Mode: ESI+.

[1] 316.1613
tall:
70.0655 [C4H8N+]	112.0871 [C5H10N3+]	84.0810 [C5H10N+]	129.1025 [C6H13N2O+]
medium:
316.1633 [C12H22N5O5+ (precursor)]	86.0966 [C5H12N+]	147.1128 [C6H15N2O2+]	130.0862 [C6H12NO2+]	257.1127 [C11H17N2O5+]	143.1183 [C7H15N2O+]
short:
169.0977 [C8H13N2O2+]	243.0983 [C10H15N2O5+]	84.0447 [C4H6NO+]	114.0916	72.0811	114.1024	98.9842	174.0876	186.1236	208.0585	141.1024	181.0978
Result: C12H22N5O5+; most likely C12H21N5O5 as [M+H]+. No structure assigned. tR 19 s.

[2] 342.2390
tall:
70.0655 [C4H8N+]	229.1555 [C11H21N2O3+]	86.0966 [C5H12N+]
medium:
183.1498 [C10H19N2O+]	342.2370 [C17H32N3O4+ (precursor)]	291.1822	215.9489	63.0645	91.9097	119.9693	82.8910
Result: Tentatively diprotin A, CCC(C)C(N)C(=O)N1CCCC1C(=O)NC(C(=O)O)C(C)CC or a related isomer (C17H31N3O4, [M+H]+). tR 170 s.
Structure candidates for C17H31N3O4 [M+H]+, most likely first: diprotin A, CCC(C)C(N)C(=O)N1CCCC1C(=O)NC(C(=O)O)C(C)CC (60%) | Ile-Pro-Leu, CCC(C)C(N)C(=O)N1CCCC1C(=O)NC(CC(C)C)C(=O)O (4%) | Leu-Pro-Ile, CCC(C)C(NC(=O)C1CCCN1C(=O)C(N)CC(C)C)C(=O)O (3%) | not listed (33%)

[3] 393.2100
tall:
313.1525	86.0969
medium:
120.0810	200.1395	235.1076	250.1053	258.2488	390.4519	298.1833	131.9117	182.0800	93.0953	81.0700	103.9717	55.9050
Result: Small ions: 120.0810 C8H10N+, 86.0969 C5H12N+, 81.0700 C6H9+. tR 182 s.

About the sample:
Source: Rattus norvegicus
Acquired on: Q Exactive
Preparation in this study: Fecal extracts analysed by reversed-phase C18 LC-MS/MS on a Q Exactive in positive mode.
Sample: setting: normal light-dark cycle; treatment: control diet; material: feces
Title: ONR Primary - Rat - fecal
Keywords: ONR, Stool, metabolomics, sleep, GNPS
Repository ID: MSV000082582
